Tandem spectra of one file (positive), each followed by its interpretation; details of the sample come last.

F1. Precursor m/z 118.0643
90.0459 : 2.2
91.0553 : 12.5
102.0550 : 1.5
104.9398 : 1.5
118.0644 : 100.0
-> The ion is C8H8N+. This scan alone may not settle the call. Retention time: 0.9 min.

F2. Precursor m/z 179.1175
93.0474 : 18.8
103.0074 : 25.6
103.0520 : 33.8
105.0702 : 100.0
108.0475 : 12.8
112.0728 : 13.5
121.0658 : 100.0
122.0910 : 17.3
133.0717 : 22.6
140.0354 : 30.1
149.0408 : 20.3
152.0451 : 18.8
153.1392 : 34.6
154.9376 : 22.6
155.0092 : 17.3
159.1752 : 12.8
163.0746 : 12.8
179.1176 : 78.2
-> Tentative composition C10H15N2O+. Retention time: 1.1 min.

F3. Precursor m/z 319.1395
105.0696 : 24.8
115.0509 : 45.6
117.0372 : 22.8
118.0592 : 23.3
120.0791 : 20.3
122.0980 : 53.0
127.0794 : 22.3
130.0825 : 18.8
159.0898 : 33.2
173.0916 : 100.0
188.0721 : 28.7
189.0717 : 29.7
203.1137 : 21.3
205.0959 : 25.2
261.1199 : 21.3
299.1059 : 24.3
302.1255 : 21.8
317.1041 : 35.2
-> Tentative composition C15H19N4O4+. This scan alone may not settle the call. Retention time: 1.5 min.

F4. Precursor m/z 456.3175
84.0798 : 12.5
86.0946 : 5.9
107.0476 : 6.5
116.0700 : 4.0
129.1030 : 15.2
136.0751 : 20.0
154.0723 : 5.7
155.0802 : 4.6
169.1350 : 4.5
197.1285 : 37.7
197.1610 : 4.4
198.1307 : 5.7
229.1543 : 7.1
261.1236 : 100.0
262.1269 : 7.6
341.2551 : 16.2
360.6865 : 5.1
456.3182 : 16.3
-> Ion C22H42N5O5+, likely [M+H]+ of C22H41N5O5; structure open. Retention time: 1.5 min.

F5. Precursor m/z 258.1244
84.0806 : 4.2 = C5H10N+
86.0616 : 5.8
91.0532 : 3.0
115.0574 : 2.9
120.0816 : 17.4
130.0650 : 100.0 = C9H8N+
131.0690 : 20.4
132.0848 : 2.7
152.0611 : 2.6
160.1114 : 2.7
170.0675 : 4.7
170.0946 : 3.5
187.1234 : 4.4 = C12H15N2+ loss of C2HNO2
195.1520 : 4.9
215.1165 : 5.5 = C13H15N2O+ loss of HNCO
241.1558 : 6.3
242.1581 : 2.7
258.1222 : 4.2 = C14H16N3O2+ precursor
-> Tentative composition C14H16N3O2+. Confidence 0.68. Retention time: 2.3 min.

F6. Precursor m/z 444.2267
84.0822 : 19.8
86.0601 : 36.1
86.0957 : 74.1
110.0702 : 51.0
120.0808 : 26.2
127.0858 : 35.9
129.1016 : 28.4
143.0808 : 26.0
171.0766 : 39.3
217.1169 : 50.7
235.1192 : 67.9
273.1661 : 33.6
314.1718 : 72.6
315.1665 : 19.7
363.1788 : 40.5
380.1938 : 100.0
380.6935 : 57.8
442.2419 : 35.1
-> Small ions: 143.0808 C6H11N2O2+, 110.0702 C5H8N3+, 86.0957 C5H12N+, 86.0601 C4H8NO+. Retention time: 2.3 min.

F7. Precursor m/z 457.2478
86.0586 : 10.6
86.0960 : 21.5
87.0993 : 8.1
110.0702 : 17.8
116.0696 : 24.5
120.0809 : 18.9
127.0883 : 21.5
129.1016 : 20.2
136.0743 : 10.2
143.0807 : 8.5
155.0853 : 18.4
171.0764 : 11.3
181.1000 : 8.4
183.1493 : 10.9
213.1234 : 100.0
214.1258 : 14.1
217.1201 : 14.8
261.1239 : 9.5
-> Small ions: 155.0853 C12H11+, 143.0807 C6H11N2O2+, 116.0696 C5H10NO2+, 110.0702 C5H8N3+, 86.0960 C5H12N+. Retention time: 2.3 min.

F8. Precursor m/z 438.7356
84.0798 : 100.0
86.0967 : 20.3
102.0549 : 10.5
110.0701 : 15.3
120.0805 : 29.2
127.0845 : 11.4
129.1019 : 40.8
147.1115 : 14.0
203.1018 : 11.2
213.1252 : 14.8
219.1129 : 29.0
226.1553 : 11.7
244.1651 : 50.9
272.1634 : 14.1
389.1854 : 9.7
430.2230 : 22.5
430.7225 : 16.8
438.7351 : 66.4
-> Small ions: 147.1115 C6H15N2O2+, 102.0549 C4H8NO2+, 86.0967 C5H12N+, 84.0798 C5H10N+. Retention time: 2.3 min.

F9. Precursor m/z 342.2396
84.0765 : 9.5
86.0958 : 83.3 = C5H12N+
102.0549 : 13.5 = C4H8NO2+
110.0703 : 10.3 = C5H8N3+
116.0711 : 15.1 = C5H10NO2+
133.0601 : 8.7 = C4H9N2O3+
183.1504 : 100.0
184.1530 : 9.8
211.1449 : 64.2
213.0867 : 27.7 = C9H13N2O4+
214.1496 : 10.8
215.1410 : 24.0 = C15H19O+
229.1547 : 61.4 = C11H21N2O3+
230.1132 : 18.4 = C9H16N3O4+
243.1348 : 60.5
244.1341 : 10.2
245.1875 : 24.1 = C15H23N3+•
342.2368 : 51.3 = C17H32N3O4+ precursor
-> The ion is C17H32N3O4+. Confidence 1.00. Retention time: 2.5 min.

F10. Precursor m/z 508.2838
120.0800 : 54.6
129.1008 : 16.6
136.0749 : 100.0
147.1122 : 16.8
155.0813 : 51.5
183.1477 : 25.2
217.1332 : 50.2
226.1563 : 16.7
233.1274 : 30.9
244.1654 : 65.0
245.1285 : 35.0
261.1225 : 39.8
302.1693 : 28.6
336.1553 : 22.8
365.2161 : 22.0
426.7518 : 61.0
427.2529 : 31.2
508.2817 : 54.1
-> Small ions: 147.1122 C6H15N2O2+. Retention time: 2.6 min.

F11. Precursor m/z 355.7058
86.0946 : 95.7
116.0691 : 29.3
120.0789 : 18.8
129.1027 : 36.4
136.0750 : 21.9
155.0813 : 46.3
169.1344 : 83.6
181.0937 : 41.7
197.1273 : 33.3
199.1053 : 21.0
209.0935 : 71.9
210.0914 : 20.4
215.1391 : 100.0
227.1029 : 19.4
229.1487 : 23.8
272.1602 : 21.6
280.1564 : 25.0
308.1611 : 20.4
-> Small ions: 129.1027 C6H13N2O+. Retention time: 2.6 min.

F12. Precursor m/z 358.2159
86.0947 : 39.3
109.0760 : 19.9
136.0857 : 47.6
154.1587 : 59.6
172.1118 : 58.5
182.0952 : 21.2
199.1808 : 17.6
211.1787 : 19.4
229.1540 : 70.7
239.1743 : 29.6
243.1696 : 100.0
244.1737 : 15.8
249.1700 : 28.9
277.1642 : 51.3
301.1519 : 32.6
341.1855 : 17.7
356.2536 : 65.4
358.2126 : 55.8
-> Small ions: 172.1118 C12H14N+, 154.1587 C10H20N+, 109.0760 C6H9N2+. Retention time: 2.7 min.

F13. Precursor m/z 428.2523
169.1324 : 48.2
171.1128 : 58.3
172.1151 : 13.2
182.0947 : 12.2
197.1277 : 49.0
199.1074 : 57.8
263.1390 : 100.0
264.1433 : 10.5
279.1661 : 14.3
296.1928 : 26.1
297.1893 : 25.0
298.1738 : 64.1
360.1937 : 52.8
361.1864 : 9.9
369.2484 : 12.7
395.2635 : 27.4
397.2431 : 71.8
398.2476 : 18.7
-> Unknown. Retention time: 2.8 min.

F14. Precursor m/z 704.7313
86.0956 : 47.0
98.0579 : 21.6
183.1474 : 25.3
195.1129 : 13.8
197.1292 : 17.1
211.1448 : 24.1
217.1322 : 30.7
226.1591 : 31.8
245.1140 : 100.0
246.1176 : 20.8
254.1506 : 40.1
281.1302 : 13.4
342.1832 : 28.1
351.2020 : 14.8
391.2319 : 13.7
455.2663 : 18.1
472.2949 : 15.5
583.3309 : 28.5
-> Small ions: 86.0956 C5H12N+. Retention time: 3.1 min.

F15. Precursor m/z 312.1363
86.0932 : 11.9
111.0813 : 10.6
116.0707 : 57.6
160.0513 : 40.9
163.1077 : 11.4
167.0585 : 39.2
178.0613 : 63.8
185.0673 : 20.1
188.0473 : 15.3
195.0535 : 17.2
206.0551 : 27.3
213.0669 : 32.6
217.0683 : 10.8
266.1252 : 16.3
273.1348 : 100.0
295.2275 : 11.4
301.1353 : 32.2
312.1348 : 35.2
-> Tentative composition C17H18N3O3+. This scan alone may not settle the call. Retention time: 3.1 min.

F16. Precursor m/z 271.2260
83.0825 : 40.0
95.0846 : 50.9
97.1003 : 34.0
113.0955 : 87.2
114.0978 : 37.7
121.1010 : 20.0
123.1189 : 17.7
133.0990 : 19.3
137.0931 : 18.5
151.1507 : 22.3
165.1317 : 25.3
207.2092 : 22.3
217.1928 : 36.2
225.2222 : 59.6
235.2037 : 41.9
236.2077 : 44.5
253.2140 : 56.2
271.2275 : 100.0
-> The ion is C16H31O3+. This scan alone may not settle the call. Retention time: 4.8 min.

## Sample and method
Study organism: Homo sapiens
Acquired on: maXis
Setting: anaerobic
Medium: brain heart infusion broth
Strain: Lactobacillus gasseri EX336960VC06
Material: culture supernatant
Extract: SPE, 100% methanol elution
Method: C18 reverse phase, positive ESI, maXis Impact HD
Dataset: HMP cultures full set
